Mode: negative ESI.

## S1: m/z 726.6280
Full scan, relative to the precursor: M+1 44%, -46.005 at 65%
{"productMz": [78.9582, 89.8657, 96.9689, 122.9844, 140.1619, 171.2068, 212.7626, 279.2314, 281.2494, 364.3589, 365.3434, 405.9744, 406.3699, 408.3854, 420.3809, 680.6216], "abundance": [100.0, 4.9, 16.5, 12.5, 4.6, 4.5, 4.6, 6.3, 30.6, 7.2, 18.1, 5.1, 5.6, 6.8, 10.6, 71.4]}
Ion formula C43H84NO7-; adduct and structure open. Observed at 765 s. Collision energy 25.

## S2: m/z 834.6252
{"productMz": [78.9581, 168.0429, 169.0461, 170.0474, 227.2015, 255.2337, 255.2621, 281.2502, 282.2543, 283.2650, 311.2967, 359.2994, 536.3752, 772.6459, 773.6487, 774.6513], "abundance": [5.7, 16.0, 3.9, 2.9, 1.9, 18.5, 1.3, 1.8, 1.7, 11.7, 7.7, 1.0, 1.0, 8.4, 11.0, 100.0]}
Best ion formula, uncertain: C45H89NO10P-. The spectrum may be mixed. Observed at 764 s. Collision energy 25.

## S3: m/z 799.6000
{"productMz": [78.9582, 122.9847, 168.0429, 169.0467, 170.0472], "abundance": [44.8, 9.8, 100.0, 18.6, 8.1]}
Best ion formula, uncertain: C44H84N2O8P-. The spectrum may be mixed. Observed at 765 s. Collision energy 25.
Annotated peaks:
  m/z 122.9847 C2H4O4P-
  m/z 168.0429 C4H11NO4P-

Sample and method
Organism or sample type: Homo sapiens
Instrument: ABI Sciex 6600 TripleTOF
Sample: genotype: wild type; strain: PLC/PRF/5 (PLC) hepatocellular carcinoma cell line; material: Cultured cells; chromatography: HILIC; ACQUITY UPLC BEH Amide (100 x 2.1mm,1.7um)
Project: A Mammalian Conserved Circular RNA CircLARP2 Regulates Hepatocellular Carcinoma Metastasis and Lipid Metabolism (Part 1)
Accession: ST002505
